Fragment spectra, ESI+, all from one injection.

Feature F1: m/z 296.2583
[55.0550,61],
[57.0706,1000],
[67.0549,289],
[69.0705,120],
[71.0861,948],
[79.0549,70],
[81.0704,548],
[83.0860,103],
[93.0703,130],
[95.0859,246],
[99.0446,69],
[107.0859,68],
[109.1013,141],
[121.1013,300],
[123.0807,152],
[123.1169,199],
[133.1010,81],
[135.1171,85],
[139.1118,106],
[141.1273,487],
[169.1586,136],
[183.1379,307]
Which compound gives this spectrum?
Small ions: 141.1273 C9H17O+, 139.1118 C9H15O+, 135.1171 C10H15+, 123.1169 C9H15+, 123.0807 C8H11O+, 109.1013 C8H13+, 107.0859 C8H11+, 99.0446 C5H7O2+, 95.0859 C7H11+, 93.0703 C7H9+, 83.0860 C6H11+, 81.0704 C6H9+, 79.0549 C6H7+, 71.0861 C5H11+, 69.0705 C5H9+, 67.0549 C5H7+. It comes off at 5.7 min.

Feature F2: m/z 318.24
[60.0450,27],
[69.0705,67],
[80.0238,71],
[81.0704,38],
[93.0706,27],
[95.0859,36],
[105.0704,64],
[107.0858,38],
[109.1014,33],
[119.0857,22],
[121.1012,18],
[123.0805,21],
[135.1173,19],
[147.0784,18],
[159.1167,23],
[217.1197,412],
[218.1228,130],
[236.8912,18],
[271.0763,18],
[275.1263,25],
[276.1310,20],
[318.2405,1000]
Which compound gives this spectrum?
Small ions: 123.0805 C8H11O+, 109.1014 C8H13+, 107.0858 C8H11+, 105.0704 C8H9+, 95.0859 C7H11+, 93.0706 C7H9+, 81.0704 C6H9+, 69.0705 C5H9+, 60.0450 C2H6NO+. It comes off at 5.7 min.

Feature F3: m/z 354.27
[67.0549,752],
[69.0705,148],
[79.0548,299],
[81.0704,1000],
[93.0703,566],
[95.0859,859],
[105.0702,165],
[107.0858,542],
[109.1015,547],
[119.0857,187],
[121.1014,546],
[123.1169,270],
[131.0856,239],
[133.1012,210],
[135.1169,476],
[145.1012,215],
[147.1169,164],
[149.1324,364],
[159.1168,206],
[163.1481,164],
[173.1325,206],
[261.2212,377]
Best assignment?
Small ions: 149.1324 C11H17+, 147.1169 C11H15+, 145.1012 C11H13+, 135.1169 C10H15+, 131.0856 C10H11+, 123.1169 C9H15+, 119.0857 C9H11+, 109.1015 C8H13+, 107.0858 C8H11+, 105.0702 C8H9+, 95.0859 C7H11+, 93.0703 C7H9+, 81.0704 C6H9+, 79.0548 C6H7+, 69.0705 C5H9+, 67.0549 C5H7+. It comes off at 5.7 min.

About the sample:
Species: Euphorbiaceae
Acquired on: Q-Exactive Plus
Preparation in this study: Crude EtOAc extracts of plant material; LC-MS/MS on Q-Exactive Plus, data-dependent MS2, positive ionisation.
Material: plant crude extract
Extract: ethyl acetate
Setting: New Caledonia
Method: Q-Exactive Plus, ddMS2, positive mode
Title: New Caledonian Euphorbiaceae part2
